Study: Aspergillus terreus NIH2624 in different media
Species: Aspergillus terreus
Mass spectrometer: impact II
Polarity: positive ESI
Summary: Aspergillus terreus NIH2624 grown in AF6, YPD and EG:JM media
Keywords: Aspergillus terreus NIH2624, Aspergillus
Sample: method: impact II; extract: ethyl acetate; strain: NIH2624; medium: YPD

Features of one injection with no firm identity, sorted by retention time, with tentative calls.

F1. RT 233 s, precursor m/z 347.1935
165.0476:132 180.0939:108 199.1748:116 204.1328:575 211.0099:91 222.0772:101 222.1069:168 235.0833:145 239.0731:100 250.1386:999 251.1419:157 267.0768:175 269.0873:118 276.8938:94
Tentative composition C17H28N2NaO4+. This ion alone may not settle the call. Some main peaks are unassigned, so the spectrum may be mixed.

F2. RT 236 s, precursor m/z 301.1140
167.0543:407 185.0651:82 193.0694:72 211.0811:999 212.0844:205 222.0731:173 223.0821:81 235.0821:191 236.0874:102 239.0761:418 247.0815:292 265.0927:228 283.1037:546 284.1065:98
Likely calcium adduct ion: CaC7H23N3O7+.

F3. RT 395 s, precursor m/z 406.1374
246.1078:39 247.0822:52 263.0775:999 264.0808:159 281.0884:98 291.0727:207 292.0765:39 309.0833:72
Tentative composition C22H20N3O5+.

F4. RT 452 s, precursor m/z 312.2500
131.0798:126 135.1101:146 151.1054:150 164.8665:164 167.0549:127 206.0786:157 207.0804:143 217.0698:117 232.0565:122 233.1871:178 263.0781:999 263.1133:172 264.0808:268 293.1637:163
Tentative composition C18H34NO3+. This scan alone may not settle the call. Some main peaks are unassigned, so the spectrum may be mixed.

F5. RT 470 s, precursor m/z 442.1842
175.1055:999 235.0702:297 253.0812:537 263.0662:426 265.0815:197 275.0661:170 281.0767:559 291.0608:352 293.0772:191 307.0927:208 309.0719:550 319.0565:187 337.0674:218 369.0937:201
Tentative composition C24H28NO7+. This ion alone may not settle the call. Some main peaks are unassigned, so the spectrum may be mixed.

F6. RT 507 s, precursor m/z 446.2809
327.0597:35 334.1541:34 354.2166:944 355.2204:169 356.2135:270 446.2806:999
Tentative composition C27H41ClNO2+.

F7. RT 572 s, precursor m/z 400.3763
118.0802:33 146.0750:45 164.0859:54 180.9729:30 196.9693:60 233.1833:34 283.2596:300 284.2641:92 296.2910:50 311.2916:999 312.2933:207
Tentative composition C24H50NO3+.

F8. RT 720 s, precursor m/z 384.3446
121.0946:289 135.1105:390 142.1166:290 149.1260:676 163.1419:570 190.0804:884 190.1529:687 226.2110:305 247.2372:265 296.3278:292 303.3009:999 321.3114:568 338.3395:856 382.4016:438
Tentative composition C23H46NO3+. This scan alone may not settle the call. Some main peaks are unassigned, so the spectrum may be mixed.

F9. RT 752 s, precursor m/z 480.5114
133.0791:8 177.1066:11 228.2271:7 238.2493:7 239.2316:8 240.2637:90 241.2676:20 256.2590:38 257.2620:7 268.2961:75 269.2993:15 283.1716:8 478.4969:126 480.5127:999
Tentative composition C32H66NO+.

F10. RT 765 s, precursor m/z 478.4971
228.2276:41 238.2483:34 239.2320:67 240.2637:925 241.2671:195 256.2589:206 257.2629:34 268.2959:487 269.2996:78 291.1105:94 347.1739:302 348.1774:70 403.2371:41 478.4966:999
Tentative composition C32H64NO+. Some main peaks are unassigned, so the spectrum may be mixed.

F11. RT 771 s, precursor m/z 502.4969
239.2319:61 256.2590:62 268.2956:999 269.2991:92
Tentative composition C32H65NNaO+. This ion alone may not settle the call. Some main peaks are unassigned, so the spectrum may be mixed.

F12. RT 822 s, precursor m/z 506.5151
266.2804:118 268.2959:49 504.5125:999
Reads as inorganic or metal-containing ion.

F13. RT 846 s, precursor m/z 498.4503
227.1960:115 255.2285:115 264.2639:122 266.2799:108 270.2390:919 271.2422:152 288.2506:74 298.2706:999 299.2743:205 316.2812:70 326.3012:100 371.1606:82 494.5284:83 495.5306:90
The ion is C30H60NO4+. Some main peaks are unassigned, so the spectrum may be mixed.

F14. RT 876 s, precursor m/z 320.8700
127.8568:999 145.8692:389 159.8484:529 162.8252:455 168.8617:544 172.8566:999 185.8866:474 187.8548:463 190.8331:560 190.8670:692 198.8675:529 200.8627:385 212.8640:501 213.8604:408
Reads as inorganic or metal-containing ion.

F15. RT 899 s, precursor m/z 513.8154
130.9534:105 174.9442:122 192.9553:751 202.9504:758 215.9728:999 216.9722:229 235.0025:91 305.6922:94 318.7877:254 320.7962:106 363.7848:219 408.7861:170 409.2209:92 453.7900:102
Reads as inorganic or metal-containing ion.

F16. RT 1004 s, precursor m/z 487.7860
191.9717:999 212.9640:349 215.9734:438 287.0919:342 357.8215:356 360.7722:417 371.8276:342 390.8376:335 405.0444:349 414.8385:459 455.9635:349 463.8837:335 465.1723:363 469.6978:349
Reads as inorganic or metal-containing ion.
